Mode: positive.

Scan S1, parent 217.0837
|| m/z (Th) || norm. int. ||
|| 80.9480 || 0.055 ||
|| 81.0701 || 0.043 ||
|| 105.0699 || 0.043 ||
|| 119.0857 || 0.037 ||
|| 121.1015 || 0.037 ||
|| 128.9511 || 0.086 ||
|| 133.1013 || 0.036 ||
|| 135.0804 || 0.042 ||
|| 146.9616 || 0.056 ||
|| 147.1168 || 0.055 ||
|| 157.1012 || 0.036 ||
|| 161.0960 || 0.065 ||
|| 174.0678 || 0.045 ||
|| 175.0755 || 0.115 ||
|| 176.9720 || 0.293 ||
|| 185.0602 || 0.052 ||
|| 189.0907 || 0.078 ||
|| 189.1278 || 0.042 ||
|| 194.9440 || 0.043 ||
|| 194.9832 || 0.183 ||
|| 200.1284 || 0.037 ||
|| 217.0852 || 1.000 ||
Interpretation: By mass alone: 135.0804 C9H11O+, 133.1013 C10H13+, 121.1015 C9H13+, 119.0857 C9H11+, 105.0699 C8H9+, 81.0701 C6H9+. Formula: undetermined. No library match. Retention time: 279 s.

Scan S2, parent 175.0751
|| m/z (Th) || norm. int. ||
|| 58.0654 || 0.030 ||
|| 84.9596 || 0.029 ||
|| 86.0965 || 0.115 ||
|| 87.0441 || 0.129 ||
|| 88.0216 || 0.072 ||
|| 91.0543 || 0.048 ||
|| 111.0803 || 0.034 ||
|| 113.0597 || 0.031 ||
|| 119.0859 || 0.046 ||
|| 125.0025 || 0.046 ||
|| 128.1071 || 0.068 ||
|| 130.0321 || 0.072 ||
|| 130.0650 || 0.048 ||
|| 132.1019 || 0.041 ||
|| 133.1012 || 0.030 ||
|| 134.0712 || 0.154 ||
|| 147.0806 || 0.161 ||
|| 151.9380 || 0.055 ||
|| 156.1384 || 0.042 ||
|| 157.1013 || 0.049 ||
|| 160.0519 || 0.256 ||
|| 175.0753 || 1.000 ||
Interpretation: Mass differences fit CO to 147.0806. By mass alone: 134.0712 C7H8N3+, 130.0650 C9H8N+, 128.1071 C7H14NO+, 119.0859 C9H11+, 111.0803 C7H11O+, 91.0543 C7H7+, 86.0965 C5H12N+, 58.0654 C3H8N+. Formula: undetermined. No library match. Retention time: 283 s.

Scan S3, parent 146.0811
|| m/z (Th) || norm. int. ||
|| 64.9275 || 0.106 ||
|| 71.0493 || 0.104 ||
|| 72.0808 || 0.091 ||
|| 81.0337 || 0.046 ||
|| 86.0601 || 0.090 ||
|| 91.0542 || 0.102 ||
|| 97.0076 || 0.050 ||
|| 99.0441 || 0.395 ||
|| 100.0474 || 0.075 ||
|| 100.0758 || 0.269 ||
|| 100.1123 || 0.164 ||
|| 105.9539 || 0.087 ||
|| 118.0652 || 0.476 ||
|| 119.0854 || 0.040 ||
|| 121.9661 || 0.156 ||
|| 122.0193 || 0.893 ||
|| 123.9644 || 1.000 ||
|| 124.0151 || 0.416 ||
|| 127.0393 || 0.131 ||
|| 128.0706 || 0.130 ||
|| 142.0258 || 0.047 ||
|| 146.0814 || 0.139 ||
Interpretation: Tentative composition C6H12NO3+. Some main peaks are unassigned, so the spectrum may be mixed. Retention time: 308 s.

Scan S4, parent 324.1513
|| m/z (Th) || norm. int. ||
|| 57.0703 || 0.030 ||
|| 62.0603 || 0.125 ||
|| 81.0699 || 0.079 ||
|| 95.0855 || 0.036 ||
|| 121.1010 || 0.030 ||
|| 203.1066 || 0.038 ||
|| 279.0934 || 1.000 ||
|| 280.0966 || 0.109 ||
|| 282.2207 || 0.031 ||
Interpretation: Mass differences fit C2H7N to 279.0934. By mass alone: 81.0699 C6H9+, 62.0603 C2H8NO+. Formula: undetermined. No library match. Retention time: 299 s.

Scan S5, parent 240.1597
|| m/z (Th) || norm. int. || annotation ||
|| 125.0235 || 0.041 || C6H5O3+ ||
|| 125.0598 || 0.032 ||  ||
|| 139.0391 || 0.032 ||  ||
|| 142.0500 || 0.039 ||  ||
|| 153.0911 || 0.087 || C9H13O2+ (C4H9NO lost) ||
|| 181.0862 || 0.061 || C10H13O3+ (C3H9N lost) ||
|| 195.1018 || 0.375 || C11H15O3+ (C2H7N lost) ||
|| 198.1127 || 1.000 || C10H16NO3+ (C3H6 lost) ||
|| 199.0969 || 0.055 ||  ||
|| 199.1157 || 0.352 ||  ||
Interpretation: Tentative composition C13H22NO3+. Another ion of the same compound would help confirm this. Confidence 0.71. Retention time: 279 s.

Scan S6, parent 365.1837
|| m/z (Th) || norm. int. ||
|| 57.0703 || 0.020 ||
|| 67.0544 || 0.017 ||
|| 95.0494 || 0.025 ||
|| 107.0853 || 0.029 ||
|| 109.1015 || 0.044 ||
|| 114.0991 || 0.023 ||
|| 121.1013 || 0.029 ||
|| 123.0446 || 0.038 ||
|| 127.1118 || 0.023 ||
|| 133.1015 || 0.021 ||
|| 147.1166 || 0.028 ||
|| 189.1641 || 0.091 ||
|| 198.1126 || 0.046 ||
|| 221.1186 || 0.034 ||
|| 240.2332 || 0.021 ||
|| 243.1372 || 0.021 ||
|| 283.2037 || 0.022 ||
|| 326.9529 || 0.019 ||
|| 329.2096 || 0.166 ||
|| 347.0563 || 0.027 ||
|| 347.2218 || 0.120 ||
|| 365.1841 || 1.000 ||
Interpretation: By mass alone: 147.1166 C11H15+, 133.1015 C10H13+, 127.1118 C8H15O+, 123.0446 C7H7O2+, 121.1013 C9H13+, 109.1015 C8H13+, 107.0853 C8H11+, 95.0494 C6H7O+, 67.0544 C5H7+, 57.0703 C4H9+. Formula: undetermined. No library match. Retention time: 316 s.

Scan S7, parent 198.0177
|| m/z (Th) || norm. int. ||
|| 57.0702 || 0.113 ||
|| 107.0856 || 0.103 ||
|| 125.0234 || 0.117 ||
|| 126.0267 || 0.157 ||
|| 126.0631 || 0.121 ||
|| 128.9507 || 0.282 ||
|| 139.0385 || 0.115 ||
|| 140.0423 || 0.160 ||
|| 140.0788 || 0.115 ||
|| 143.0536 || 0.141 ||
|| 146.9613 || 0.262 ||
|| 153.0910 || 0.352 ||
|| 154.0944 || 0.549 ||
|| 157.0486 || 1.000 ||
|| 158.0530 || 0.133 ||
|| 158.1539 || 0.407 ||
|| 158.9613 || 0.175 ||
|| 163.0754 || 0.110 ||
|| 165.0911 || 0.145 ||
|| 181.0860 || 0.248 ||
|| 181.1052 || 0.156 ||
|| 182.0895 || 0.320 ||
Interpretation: By mass alone: 125.0234 C6H5O3+. Formula: undetermined. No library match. Retention time: 293 s.

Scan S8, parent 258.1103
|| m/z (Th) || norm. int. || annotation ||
|| 213.0912 || 0.062 ||  ||
|| 217.0837 || 1.000 || C11H14NaO3+ (C2H3N lost) ||
|| 218.0871 || 0.076 ||  ||
|| 231.0654 || 0.040 ||  ||
|| 241.0856 || 0.049 ||  ||
|| 258.1119 || 0.057 || C13H17NNaO3+ precursor ||
Interpretation: Tentative composition C13H17NNaO3+. Confidence 0.70. Retention time: 279 s.

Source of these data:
Organism or sample type: Alternaria
Acquired on: Q Exactive
Sample: method: C18 reverse phase, positive ESI, Q Exactive; time: 3 weeks; extract: ethyl acetate; material: fungal culture extract
Study: Chemical and Genetic Fungal Diversity
Tags: LCMS, ALTERNARIA
MassIVE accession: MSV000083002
